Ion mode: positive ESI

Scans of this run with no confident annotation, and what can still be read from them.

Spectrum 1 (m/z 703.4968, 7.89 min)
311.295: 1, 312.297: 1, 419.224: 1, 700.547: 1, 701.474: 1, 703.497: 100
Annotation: The ion is C36H72NaO11+. This scan alone may not settle the call.

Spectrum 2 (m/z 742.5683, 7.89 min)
89.058: 5 (C4H9O2+), 133.083: 6, 177.111: 3, 311.294: 100 (C20H39O2+), 312.298: 22, 313.302: 3, 463.255: 4, 725.541: 8 (C38H77O12+)
726.544: 3, 742.566: 47 (precursor)
Annotation: Ion formula probably C38H80NO12+. This ion alone may not settle the call.

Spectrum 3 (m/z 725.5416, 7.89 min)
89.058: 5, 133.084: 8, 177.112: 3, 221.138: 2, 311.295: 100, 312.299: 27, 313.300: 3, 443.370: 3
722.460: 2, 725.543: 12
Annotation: Ion formula probably C38H77O12+. This ion alone may not settle the call.

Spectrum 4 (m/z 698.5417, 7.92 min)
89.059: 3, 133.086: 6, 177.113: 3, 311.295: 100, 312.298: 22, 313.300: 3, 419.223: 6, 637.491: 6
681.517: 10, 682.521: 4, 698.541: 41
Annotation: The ion is C36H76NO11+. This ion alone may not settle the call.

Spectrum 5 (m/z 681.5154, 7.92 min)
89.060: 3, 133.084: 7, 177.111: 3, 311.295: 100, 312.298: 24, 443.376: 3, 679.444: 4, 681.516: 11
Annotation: Ion formula probably C36H73O11+. This scan alone may not settle the call.

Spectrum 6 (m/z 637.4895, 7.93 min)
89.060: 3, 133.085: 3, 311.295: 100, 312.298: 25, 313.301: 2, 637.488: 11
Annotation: Ion formula probably C34H69O10+. This scan alone may not settle the call.

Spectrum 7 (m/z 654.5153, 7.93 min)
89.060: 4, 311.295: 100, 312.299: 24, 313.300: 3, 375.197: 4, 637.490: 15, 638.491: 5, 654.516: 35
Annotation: Ion formula probably C34H72NO10+. This ion alone may not settle the call.

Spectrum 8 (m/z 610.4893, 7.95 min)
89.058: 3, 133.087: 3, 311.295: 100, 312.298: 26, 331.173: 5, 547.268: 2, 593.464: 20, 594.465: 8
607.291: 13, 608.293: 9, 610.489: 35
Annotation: The ion is C32H68NO9+. This ion alone may not settle the call.
